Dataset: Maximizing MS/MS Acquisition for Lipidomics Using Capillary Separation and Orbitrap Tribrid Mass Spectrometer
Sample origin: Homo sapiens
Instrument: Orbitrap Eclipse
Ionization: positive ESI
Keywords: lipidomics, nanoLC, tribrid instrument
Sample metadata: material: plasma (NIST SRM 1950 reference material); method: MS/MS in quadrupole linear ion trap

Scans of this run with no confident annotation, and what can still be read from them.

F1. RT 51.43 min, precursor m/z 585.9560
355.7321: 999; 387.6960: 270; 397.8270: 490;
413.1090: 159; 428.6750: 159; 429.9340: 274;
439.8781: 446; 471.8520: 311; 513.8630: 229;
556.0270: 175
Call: Reads as inorganic or metal-containing ion.

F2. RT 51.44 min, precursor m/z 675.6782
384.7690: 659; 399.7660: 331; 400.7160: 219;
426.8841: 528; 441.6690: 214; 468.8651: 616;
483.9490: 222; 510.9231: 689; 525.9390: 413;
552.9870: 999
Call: Reads as inorganic or metal-containing ion.

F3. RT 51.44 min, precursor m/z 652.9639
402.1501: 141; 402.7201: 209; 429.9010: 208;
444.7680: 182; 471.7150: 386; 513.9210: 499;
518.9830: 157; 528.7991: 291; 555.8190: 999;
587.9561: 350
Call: Reads as inorganic or metal-containing ion.

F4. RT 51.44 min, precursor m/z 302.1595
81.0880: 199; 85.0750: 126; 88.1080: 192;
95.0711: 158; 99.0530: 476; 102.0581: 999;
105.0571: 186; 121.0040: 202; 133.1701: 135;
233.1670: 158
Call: Composition C14H24NO6+; not identified further. A better scan would help confirm this. Some main peaks are unassigned, so the spectrum may be mixed.

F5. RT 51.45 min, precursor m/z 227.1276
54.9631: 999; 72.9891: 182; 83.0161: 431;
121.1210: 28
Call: Composition C12H19O4+; not identified further. A better scan would help confirm this. Some main peaks are unassigned, so the spectrum may be mixed.

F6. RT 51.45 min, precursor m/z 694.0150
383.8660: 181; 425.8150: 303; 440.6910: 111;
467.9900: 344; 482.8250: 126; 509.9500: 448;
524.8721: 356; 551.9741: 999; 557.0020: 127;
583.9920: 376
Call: Reads as inorganic or metal-containing ion.

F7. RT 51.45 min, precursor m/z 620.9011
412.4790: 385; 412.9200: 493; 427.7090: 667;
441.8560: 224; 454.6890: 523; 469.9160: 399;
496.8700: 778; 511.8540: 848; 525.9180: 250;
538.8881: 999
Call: Reads as inorganic or metal-containing ion.

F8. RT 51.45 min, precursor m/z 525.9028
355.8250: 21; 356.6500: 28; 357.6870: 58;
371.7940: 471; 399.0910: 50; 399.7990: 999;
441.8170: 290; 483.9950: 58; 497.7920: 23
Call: Reads as inorganic or metal-containing ion.

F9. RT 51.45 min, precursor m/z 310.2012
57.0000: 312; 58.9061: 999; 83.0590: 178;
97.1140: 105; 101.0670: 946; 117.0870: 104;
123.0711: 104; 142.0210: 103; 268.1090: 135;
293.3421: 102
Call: Ion formula probably C17H28NO4+. Some main peaks are unassigned, so the spectrum may be mixed.

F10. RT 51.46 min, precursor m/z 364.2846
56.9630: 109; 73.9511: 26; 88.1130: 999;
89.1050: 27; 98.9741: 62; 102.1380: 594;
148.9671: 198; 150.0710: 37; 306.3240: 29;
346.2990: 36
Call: Ion formula probably C22H38NO3+.

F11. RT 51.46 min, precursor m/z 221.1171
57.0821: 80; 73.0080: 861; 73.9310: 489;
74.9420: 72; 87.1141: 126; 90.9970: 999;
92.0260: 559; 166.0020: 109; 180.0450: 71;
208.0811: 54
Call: Ion formula probably C13H17O3+. Some main peaks are unassigned, so the spectrum may be mixed.

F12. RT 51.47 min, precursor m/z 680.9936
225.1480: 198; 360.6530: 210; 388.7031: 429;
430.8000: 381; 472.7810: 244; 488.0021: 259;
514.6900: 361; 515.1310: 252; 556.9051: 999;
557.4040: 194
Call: Reads as inorganic or metal-containing ion.

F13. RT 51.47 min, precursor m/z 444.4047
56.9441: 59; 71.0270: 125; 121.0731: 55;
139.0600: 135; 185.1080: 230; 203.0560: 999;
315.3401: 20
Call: Composition C26H54NO4+; not identified further. A better scan would help confirm this.

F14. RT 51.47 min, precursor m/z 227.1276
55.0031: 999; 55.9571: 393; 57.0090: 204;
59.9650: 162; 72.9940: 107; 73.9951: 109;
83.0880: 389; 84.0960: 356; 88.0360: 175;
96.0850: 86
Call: Composition C12H19O4+; not identified further. A better scan would help confirm this. Some main peaks are unassigned, so the spectrum may be mixed.

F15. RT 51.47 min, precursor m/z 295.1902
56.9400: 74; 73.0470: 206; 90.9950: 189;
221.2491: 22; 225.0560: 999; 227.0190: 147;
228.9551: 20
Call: Reads as siloxane background ion. A better scan would help confirm this.

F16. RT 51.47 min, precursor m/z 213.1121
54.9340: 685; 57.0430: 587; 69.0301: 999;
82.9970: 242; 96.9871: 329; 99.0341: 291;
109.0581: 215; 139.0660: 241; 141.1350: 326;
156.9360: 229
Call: No formula scored well. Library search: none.

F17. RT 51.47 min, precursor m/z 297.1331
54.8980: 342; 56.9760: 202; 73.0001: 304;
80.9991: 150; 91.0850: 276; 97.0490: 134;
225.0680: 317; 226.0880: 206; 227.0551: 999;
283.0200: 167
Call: No formula scored well. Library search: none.

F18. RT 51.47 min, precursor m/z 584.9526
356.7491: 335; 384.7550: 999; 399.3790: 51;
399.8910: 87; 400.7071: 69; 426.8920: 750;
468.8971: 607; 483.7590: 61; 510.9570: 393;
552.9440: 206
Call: Reads as inorganic or metal-containing ion.

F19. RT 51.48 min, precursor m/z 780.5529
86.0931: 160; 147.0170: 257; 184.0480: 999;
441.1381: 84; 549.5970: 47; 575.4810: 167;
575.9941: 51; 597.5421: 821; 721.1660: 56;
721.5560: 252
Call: Ion formula probably C44H79NO8P+.
Peaks: 597.5421: C37H73O5+

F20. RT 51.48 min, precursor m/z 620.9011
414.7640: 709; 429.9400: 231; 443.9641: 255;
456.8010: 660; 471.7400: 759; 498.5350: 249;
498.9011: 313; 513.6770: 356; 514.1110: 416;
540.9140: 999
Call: Reads as inorganic or metal-containing ion.

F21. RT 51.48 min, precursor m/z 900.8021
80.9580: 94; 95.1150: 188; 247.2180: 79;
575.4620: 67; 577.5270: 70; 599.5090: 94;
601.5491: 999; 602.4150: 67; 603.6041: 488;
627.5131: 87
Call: Ion formula probably C57H106NO6+. Some main peaks are unassigned, so the spectrum may be mixed.

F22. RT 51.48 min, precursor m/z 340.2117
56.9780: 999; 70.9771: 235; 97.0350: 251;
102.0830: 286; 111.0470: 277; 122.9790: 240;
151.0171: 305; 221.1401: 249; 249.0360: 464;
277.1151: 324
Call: Ion formula probably C18H30NO5+.

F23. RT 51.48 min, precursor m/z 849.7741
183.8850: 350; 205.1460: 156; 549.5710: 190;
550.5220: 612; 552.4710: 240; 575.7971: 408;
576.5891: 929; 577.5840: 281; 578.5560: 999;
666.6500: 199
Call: Ion formula probably C53H102NO6+. What was isolated is the M+1 isotope of that ion.

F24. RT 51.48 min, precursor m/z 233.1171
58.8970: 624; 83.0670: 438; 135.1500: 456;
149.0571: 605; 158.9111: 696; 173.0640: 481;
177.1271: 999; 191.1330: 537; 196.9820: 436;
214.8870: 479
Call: Ion formula probably C14H17O3+.

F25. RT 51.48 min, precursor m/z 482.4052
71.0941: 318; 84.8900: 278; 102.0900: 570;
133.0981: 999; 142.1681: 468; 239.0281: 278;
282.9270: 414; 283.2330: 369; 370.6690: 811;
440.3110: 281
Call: No formula scored well. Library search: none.

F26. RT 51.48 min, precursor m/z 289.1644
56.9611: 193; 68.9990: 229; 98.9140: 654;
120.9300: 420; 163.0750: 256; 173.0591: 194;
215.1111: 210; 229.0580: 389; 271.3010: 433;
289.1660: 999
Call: No formula scored well. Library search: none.

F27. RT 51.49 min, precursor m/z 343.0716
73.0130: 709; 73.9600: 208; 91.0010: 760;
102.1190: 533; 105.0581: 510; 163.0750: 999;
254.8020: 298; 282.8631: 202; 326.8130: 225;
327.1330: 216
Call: No formula scored well. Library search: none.

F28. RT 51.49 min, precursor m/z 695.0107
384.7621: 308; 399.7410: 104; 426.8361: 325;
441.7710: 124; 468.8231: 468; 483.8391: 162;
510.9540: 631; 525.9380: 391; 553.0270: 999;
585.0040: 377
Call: Reads as inorganic or metal-containing ion.

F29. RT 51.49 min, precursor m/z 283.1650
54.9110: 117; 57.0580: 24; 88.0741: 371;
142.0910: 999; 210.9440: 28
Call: Ion formula probably C14H23N2O4+. A better scan would help confirm this. Some main peaks are unassigned, so the spectrum may be mixed.

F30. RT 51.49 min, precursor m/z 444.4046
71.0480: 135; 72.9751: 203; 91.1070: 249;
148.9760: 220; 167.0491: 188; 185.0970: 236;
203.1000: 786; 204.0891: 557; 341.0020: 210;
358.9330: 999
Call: Ion formula probably C26H54NO4+. Some main peaks are unassigned, so the spectrum may be mixed.

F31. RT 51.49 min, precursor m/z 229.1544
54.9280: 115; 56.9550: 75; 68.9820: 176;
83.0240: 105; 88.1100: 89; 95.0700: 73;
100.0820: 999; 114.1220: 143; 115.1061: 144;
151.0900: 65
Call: Ion formula probably C11H21N2O3+. A better scan would help confirm this. Some main peaks are unassigned, so the spectrum may be mixed.

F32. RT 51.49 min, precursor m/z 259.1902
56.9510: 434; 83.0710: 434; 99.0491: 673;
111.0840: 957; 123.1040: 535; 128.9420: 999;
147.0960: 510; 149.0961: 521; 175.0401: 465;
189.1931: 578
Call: No formula scored well. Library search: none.

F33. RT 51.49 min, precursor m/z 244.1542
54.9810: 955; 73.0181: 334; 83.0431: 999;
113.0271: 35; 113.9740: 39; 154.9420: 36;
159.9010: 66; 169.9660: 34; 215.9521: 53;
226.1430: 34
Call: Composition C12H22NO4+; not identified further. A better scan would help confirm this. Some main peaks are unassigned, so the spectrum may be mixed.

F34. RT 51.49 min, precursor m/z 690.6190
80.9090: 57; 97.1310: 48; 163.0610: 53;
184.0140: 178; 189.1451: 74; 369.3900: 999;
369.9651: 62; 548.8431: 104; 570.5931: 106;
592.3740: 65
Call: Ion formula probably C47H80NO2+. A better scan would help confirm this. Some main peaks are unassigned, so the spectrum may be mixed.
